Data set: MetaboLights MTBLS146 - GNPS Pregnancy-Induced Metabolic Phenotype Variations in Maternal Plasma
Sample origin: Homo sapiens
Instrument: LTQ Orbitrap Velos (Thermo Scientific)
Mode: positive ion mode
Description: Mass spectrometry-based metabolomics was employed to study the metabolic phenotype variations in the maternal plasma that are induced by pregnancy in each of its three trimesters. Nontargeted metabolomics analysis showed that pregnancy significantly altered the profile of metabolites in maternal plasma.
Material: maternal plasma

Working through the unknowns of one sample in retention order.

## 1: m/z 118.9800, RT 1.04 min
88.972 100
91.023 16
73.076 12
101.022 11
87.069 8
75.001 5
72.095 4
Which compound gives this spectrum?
Reads as inorganic or metal-containing ion. A better scan would help confirm this.

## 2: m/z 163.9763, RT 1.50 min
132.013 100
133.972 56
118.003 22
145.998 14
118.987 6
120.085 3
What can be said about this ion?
Reads as inorganic or metal-containing ion. A better scan would help confirm this.

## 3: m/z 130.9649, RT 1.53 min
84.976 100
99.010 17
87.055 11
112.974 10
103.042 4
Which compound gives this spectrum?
Reads as inorganic or metal-containing ion. A better scan would help confirm this.

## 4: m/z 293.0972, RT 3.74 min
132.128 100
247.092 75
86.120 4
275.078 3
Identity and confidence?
Ion formula probably C10H17N2O8+. Another ion of the same compound would help confirm this. Some main peaks are unassigned, so the spectrum may be mixed.

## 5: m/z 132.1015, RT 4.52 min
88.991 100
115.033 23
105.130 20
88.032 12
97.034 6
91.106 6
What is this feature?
Ion formula probably C6H14NO2+. Some main peaks are unassigned, so the spectrum may be mixed.

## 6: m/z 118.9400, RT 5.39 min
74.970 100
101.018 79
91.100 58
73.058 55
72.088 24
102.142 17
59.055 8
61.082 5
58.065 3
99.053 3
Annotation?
Reads as inorganic or metal-containing ion. A better scan would help confirm this.

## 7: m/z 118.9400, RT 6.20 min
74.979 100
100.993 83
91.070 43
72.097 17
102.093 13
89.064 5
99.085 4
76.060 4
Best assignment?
Reads as inorganic or metal-containing ion. A better scan would help confirm this.

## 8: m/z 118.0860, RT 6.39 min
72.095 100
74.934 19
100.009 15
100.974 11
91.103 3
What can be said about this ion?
Ion formula probably C5H12NO2+. Some main peaks are unassigned, so the spectrum may be mixed.

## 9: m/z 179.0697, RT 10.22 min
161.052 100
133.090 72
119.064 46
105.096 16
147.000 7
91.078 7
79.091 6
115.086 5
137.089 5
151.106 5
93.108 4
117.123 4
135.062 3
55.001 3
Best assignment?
Ion formula probably C10H11O3+. A better scan would help confirm this. Some main peaks are unassigned, so the spectrum may be mixed.

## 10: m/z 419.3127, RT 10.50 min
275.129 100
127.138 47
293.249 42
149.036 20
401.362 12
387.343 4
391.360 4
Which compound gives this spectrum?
Ion formula probably C26H43O4+. A better scan would help confirm this. Some main peaks are unassigned, so the spectrum may be mixed.

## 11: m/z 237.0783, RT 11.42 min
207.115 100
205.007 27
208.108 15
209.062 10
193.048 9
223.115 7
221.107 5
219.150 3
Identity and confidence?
Reads as siloxane background ion. A better scan would help confirm this.

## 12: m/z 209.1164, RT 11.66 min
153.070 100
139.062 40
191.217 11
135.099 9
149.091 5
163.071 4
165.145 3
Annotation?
Ion formula probably C12H17O3+. A better scan would help confirm this.

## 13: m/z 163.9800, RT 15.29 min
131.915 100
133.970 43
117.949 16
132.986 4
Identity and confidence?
Reads as inorganic or metal-containing ion. A better scan would help confirm this.
